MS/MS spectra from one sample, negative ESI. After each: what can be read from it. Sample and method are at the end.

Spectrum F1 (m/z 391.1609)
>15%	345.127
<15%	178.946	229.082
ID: Ion formula probably C17H27O10-. This ion alone may not settle the call. Much of the strong signal is not assigned to this ion. Elutes at 29.5 min. Collision energy 35.

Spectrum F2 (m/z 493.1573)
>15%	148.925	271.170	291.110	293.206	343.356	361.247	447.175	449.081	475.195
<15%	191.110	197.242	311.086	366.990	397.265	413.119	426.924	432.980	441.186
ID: Ion formula probably C20H29O14-. A better scan would help confirm this. Much of the strong signal is not assigned to this ion. Elutes at 29.0 min. Collision energy 35.

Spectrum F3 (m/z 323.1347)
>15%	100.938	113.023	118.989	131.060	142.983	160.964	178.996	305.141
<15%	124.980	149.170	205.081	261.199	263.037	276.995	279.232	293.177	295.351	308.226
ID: Ion formula probably C13H23O9-. A better scan would help confirm this. Much of the strong signal is not assigned to this ion. Elutes at 29.1 min. Collision energy 35.

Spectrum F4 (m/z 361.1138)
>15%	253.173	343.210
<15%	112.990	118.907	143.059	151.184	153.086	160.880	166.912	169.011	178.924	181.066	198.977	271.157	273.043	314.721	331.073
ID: Ion formula probably C15H21O10-. This ion alone may not settle the call. Much of the strong signal is not assigned to this ion. Elutes at 29.6 min. Collision energy 35.

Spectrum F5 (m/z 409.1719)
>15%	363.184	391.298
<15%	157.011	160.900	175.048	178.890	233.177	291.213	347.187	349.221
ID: Ion formula probably C17H29O11-. A better scan would help confirm this. Much of the strong signal is not assigned to this ion. Elutes at 29.5 min. Collision energy 35.

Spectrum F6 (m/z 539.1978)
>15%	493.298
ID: Ion formula probably C22H35O15-. A better scan would help confirm this. Much of the strong signal is not assigned to this ion. Elutes at 29.2 min. Collision energy 35.

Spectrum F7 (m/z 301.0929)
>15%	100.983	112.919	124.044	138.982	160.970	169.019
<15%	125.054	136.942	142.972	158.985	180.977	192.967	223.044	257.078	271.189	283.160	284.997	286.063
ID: Ion formula probably C13H17O8-. A better scan would help confirm this. Much of the strong signal is not assigned to this ion. Elutes at 29.5 min. Collision energy 35.

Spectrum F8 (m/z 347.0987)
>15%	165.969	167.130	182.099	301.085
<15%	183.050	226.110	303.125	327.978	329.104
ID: Ion formula probably C14H19O10-. This ion alone may not settle the call. Much of the strong signal is not assigned to this ion. Elutes at 29.5 min. Collision energy 35.

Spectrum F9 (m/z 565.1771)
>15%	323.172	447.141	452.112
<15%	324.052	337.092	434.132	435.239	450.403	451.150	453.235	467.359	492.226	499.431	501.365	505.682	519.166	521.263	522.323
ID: Ion formula probably C23H33O16-. A better scan would help confirm this. Much of the strong signal is not assigned to this ion. Elutes at 28.9 min. Collision energy 35.

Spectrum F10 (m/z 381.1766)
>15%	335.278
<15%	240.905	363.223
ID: Ion formula probably C16H29O10-. A better scan would help confirm this. Much of the strong signal is not assigned to this ion. Elutes at 29.1 min. Collision energy 35.

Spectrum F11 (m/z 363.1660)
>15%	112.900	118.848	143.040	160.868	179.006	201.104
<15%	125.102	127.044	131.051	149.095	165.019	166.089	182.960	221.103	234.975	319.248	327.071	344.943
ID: Ion formula probably C16H27O9-. This ion alone may not settle the call. Much of the strong signal is not assigned to this ion. Elutes at 29.2 min. Collision energy 35.

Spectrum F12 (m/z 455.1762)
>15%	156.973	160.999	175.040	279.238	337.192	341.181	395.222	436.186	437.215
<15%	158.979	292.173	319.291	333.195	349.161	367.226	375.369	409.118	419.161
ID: Ion formula probably C18H31O13-. This ion alone may not settle the call. Much of the strong signal is not assigned to this ion. Elutes at 29.3 min. Collision energy 35.

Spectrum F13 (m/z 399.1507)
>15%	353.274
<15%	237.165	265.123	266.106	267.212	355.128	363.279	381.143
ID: Ion formula probably C15H27O12-. This ion alone may not settle the call. Much of the strong signal is not assigned to this ion. Elutes at 29.2 min. Collision energy 35.

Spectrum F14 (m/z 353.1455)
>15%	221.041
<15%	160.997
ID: Ion formula probably C14H25O10-. A better scan would help confirm this. Much of the strong signal is not assigned to this ion. Elutes at 29.2 min. Collision energy 35.

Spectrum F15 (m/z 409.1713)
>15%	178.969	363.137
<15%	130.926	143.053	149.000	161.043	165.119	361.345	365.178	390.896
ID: Ion formula probably C17H29O11-. A better scan would help confirm this. Much of the strong signal is not assigned to this ion. Elutes at 28.9 min. Collision energy 35.

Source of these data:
Listed for the study as a whole: Petroselinum crispum, blank sample
Acquired on: LTQ-FT (Thermo Fisher Scientific)
Sample: tissue: shoot; organism: Petroselinum crispum; treatment: greenhouse grown; cultivar: Paramount
Dataset: LC-MS analysis of parsley
